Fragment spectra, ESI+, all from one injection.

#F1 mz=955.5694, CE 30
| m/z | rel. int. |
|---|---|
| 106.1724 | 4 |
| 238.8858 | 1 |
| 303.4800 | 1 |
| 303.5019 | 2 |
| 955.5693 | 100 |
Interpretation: Tentative composition C56H84KO10+. Another ion of the same compound would help confirm this.

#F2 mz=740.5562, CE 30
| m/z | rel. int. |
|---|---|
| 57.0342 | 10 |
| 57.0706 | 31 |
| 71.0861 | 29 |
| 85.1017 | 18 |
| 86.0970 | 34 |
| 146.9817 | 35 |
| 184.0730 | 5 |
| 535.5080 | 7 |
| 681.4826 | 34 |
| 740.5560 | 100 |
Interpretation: Likely the lipid PC O-32:1 (C40H80NO7P, [M+Na]+). (p = 0.89).
Peak formulas, by exact mass: 740.5560: precursor | 535.5080: C33H68NaO3+ | 146.9817: C2H5NaO4P+ | 86.0970: C5H12N+ | 85.1017: C6H13+ | 71.0861: C5H11+ | 57.0706: C4H9+ | 57.0342: C3H5O+

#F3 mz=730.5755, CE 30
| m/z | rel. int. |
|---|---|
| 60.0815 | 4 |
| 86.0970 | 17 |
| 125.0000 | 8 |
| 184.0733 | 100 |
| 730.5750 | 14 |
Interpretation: Tentative composition C41H81NO7P+.
Peak formulas, by exact mass: 730.5750: precursor | 184.0733: C5H15NO4P+ | 125.0000: C2H6O4P+ | 86.0970: C5H12N+

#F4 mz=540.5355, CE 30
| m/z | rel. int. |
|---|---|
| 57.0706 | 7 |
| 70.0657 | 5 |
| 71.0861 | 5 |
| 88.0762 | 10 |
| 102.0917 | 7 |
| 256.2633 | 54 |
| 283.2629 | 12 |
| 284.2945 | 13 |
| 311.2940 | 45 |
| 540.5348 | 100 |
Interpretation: The ion is C34H70NO3+.

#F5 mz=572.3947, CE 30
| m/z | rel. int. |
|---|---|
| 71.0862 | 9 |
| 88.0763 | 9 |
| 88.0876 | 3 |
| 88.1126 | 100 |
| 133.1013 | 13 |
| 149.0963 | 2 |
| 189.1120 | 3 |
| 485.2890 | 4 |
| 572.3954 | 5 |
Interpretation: Low-mass fragments fit 133.1013 C10H13+, 88.1126 C5H14N+, 88.0763 C4H10NO+, 71.0862 C5H11+.

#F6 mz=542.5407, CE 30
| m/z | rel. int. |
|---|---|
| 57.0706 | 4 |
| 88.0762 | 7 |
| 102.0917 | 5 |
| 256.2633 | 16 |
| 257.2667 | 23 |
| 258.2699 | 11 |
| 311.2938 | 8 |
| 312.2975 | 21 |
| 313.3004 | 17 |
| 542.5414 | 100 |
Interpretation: Low-mass fragments fit 102.0917 C5H12NO+, 88.0762 C4H10NO+, 57.0706 C4H9+.

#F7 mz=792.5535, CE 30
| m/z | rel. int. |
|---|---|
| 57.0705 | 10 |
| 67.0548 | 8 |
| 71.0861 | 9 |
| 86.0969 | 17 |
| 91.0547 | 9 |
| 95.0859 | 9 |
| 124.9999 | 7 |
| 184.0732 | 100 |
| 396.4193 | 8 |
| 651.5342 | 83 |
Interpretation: Tentative composition C45H79NO8P+. (p = 0.85).
Peak formulas, by exact mass: 184.0732: C5H15NO4P+ | 124.9999: C2H6O4P+ | 95.0859: C7H11+ | 91.0547: C7H7+ | 86.0969: C5H12N+ | 71.0861: C5H11+ | 67.0548: C5H7+ | 57.0705: C4H9+

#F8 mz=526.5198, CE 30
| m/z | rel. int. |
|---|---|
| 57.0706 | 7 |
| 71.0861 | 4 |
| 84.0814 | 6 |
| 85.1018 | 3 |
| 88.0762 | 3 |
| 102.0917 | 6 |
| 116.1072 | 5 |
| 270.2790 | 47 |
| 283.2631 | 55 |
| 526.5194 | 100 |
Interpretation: The ion is C33H68NO3+.

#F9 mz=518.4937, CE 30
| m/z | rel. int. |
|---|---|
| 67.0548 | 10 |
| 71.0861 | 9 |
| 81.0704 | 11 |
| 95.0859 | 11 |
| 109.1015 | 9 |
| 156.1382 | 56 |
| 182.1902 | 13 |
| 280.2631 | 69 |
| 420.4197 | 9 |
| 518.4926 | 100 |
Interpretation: The ion is C34H64NO2+. (p = 0.99).
Peak formulas, by exact mass: 518.4926: precursor | 182.1902: C12H24N+ | 156.1382: C9H18NO+ | 109.1015: C8H13+ | 95.0859: C7H11+ | 81.0704: C6H9+ | 71.0861: C5H11+ | 67.0548: C5H7+

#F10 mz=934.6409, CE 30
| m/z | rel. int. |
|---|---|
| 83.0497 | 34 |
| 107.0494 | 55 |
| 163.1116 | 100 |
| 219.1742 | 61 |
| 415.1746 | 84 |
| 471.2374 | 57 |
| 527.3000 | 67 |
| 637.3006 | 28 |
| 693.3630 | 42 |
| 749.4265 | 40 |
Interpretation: [M+NH4]+ of C56H84O10, probably CC(C)(C)c1cc(CCC(=O)OCC(CO)(COC(=O)CCc2cc(C(C)(C)C)c(O)c(C(C)(C)C)c2)COC(=O)CCc2cc(C(C)(C)C)c(O)c(C(C)(C)C)c2)cc(C(C)(C)C)c1O.

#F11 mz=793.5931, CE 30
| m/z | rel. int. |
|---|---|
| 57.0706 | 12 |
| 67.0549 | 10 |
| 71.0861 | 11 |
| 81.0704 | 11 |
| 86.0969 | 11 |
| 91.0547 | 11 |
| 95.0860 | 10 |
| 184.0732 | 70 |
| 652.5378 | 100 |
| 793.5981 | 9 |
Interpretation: Tentatively the lipid PC O-38:6 (C46H82NO7P, [M+H]+). The selected precursor is its M+1 isotope peak. (p = 0.64).

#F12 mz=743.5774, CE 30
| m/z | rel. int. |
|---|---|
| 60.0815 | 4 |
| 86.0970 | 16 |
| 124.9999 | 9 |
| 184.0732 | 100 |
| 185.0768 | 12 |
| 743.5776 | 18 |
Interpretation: Likely the lipid PC O-34:3 (C42H80NO7P, [M+H]+). The selected precursor is its M+1 isotope peak. (p = 0.82).

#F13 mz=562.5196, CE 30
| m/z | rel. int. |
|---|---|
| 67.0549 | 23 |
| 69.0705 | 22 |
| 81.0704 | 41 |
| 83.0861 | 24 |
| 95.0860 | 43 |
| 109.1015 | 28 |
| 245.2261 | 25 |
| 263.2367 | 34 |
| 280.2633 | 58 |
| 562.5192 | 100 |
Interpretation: Tentative composition C36H68NO3+. This spectrum alone may not be enough to confirm it. (p = 0.76).
Peak formulas, by exact mass: 562.5192: precursor | 109.1015: C8H13+ | 95.0860: C7H11+ | 83.0861: C6H11+ | 81.0704: C6H9+ | 69.0705: C5H9+ | 67.0549: C5H7+

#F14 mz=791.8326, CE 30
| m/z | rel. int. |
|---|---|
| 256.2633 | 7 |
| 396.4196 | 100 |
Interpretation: Tentative composition C52H107N2O2+. Another ion of the same compound would help confirm this.

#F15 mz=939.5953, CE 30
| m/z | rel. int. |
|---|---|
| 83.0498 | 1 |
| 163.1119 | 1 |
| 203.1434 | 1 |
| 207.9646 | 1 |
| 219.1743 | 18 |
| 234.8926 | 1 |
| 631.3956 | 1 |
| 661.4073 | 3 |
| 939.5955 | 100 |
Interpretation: Tentatively CC(C)(C)c1cc(CCC(=O)OCC(CO)(COC(=O)CCc2cc(C(C)(C)C)c(O)c(C(C)(C)C)c2)COC(=O)CCc2cc(C(C)(C)C)c(O)c(C(C)(C)C)c2)cc(C(C)(C)C)c1O (C56H84O10, [M+Na]+). (p = 0.68).
Peak formulas, by exact mass: 939.5955: precursor | 219.1743: C15H23O+ | 203.1434: C14H19O+ | 163.1119: C11H15O+ | 83.0498: C5H7O+
Possible structures for C56H84O10 [M+Na]+ (probability): CC(C)(C)c1cc(CCC(=O)OCC(CO)(COC(=O)CCc2cc(C(C)(C)C)c(O)c(C(C)(C)C)c2)COC(=O)CCc2cc(C(C)(C)C)c(O)c(C(C)(C)C)c2)cc(C(C)(C)C)c1O (68%) | none of these (32%)

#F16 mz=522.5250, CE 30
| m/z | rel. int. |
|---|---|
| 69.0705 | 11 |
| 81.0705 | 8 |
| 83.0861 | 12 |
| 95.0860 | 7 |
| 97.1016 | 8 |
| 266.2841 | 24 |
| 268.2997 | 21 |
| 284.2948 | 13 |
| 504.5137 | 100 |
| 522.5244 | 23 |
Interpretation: The ion is C34H68NO2+.

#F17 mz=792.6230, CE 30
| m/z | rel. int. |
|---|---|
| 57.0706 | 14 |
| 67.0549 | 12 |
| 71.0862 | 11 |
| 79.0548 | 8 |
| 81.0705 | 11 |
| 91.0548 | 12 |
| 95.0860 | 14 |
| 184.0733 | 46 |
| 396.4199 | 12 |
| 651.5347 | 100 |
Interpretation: Low-mass fragments fit 95.0860 C7H11+, 91.0548 C7H7+, 81.0705 C6H9+, 79.0548 C6H7+, 71.0862 C5H11+, 67.0549 C5H7+, 57.0706 C4H9+.

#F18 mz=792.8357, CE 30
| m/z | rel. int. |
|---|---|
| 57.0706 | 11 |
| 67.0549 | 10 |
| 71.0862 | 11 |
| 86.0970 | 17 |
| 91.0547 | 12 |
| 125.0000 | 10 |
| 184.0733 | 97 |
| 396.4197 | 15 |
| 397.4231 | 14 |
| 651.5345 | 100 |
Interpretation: Low-mass fragments fit 91.0547 C7H7+, 86.0970 C5H12N+, 71.0862 C5H11+, 67.0549 C5H7+, 57.0706 C4H9+.

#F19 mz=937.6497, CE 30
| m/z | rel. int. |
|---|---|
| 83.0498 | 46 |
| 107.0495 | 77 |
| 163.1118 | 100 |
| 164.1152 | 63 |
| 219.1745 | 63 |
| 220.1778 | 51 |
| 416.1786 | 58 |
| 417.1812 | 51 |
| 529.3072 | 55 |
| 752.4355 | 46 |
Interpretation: Low-mass fragments fit 163.1118 C11H15O+, 107.0495 C7H7O+, 83.0498 C5H7O+.

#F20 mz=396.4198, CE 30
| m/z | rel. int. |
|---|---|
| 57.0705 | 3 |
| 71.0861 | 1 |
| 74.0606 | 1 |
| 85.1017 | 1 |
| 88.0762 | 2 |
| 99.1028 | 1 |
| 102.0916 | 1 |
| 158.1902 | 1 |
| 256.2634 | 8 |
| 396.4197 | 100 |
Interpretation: C26H54NO+; most likely C26H53NO as [M+H]+. No structure assigned.

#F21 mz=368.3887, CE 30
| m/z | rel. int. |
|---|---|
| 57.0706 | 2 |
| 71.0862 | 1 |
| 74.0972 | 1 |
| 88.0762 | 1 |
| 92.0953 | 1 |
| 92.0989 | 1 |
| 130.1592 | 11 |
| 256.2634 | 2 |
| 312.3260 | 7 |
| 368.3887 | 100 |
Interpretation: Tentatively N,N-dibutylhexadecanamide, CCCCCCCCCCCCCCCC(=O)N(CCCC)CCCC or a related isomer (C24H49NO, [M+H]+). (p = 0.50).
Peak formulas, by exact mass: 368.3887: precursor | 256.2634: C16H34NO+ | 130.1592: C8H20N+ | 88.0762: C4H10NO+ | 74.0972: C4H12N+ | 71.0862: C5H11+ | 57.0706: C4H9+
Possible structures for C24H49NO [M+H]+ (probability): N,N-dibutylhexadecanamide, CCCCCCCCCCCCCCCC(=O)N(CCCC)CCCC (50%) | none of these (50%)

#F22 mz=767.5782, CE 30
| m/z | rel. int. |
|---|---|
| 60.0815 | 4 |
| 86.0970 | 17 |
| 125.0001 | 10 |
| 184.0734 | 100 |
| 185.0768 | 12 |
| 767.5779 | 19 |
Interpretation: The ion is C44H81NO7P+. The selected precursor is its M+1 isotope peak. (p = 0.96).

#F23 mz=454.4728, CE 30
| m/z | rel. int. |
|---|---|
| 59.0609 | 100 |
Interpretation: Low-mass fragments fit 59.0609 C2H7N2+. Candidate ion formulas, none certain: C28H60N3O+ (score 0.55, explains 56%). The first would be C28H59N3O as [M+H]+.

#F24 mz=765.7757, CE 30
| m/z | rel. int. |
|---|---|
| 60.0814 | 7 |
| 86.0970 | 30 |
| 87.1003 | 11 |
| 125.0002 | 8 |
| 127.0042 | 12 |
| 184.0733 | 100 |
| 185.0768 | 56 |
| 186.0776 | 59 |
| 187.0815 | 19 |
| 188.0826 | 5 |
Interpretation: Low-mass fragments fit 86.0970 C5H12N+, 60.0814 C3H10N+.

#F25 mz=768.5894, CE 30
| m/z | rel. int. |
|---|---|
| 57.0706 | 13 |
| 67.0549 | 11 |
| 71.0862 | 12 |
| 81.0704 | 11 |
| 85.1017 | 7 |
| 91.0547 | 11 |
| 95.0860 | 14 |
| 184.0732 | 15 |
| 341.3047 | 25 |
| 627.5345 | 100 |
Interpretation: Low-mass fragments fit 95.0860 C7H11+, 91.0547 C7H7+, 85.1017 C6H13+, 81.0704 C6H9+, 71.0862 C5H11+, 67.0549 C5H7+, 57.0706 C4H9+.

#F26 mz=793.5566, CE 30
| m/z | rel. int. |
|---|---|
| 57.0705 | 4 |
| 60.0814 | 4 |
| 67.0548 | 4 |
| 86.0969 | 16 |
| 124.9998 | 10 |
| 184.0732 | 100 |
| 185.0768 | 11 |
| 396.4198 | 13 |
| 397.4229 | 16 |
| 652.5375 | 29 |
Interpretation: Tentative composition C45H79NO8P+. The selected precursor is its M+1 isotope peak. (p = 0.83).

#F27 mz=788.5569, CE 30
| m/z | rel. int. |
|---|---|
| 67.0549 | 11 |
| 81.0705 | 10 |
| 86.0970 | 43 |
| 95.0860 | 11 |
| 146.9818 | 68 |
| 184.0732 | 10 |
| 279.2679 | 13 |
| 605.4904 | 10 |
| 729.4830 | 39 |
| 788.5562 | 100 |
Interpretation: Likely the lipid PC O-36:5 (C44H80NO7P, [M+Na]+). (p = 0.80).
Peak formulas, by exact mass: 788.5562: precursor | 146.9818: C2H5NaO4P+ | 95.0860: C7H11+ | 86.0970: C5H12N+ | 81.0705: C6H9+ | 67.0549: C5H7+

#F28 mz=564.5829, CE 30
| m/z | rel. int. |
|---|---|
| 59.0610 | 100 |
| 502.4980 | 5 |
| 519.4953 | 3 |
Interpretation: Low-mass fragments fit 59.0610 C2H7N2+. Candidate ion formulas, none certain: C36H74N3O+ (score 0.20, explains 55%).

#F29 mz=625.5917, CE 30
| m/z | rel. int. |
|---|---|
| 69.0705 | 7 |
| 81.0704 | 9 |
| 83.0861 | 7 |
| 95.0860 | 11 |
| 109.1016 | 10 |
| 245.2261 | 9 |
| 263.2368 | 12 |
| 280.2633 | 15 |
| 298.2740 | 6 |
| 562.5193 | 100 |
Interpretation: Low-mass fragments fit 109.1016 C8H13+, 95.0860 C7H11+, 83.0861 C6H11+, 81.0704 C6H9+, 69.0705 C5H9+.

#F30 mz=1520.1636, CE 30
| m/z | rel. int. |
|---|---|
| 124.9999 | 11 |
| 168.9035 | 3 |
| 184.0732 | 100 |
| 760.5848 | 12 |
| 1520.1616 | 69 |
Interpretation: Likely the lipid PC 34:1 (C42H82NO8P, [2M+H]+). Another ion of the same compound would help confirm this. (p = 0.87).
Peak formulas, by exact mass: 1520.1616: precursor | 184.0732: C5H15NO4P+ | 124.9999: C2H6O4P+

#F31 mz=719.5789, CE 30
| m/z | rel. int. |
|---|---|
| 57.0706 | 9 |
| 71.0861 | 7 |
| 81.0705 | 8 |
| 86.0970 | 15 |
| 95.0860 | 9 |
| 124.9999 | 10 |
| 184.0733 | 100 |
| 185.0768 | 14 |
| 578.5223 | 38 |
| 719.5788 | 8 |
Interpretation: Likely the lipid PC O-32:1 (C40H80NO7P, [M+H]+). The selected precursor is its M+1 isotope peak. (p = 0.89).

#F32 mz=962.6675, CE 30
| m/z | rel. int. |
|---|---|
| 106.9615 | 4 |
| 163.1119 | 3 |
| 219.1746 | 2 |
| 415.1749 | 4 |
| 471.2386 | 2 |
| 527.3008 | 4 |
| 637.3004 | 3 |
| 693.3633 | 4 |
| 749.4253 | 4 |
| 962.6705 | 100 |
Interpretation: Low-mass fragments fit 163.1119 C11H15O+.

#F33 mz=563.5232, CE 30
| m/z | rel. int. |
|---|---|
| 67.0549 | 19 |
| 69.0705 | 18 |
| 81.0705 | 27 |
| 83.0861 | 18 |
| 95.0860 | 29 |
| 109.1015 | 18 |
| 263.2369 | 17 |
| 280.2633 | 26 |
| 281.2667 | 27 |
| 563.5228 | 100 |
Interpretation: Low-mass fragments fit 109.1015 C8H13+, 95.0860 C7H11+, 83.0861 C6H11+, 81.0705 C6H9+, 69.0705 C5H9+, 67.0549 C5H7+.

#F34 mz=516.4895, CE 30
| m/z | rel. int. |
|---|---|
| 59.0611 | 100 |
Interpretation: Low-mass fragments fit 59.0611 C2H7N2+. Candidate ion formulas, none certain: C33H62N3O+ (score 0.69, explains 59%). The first would be C33H61N3O as [M+H]+.
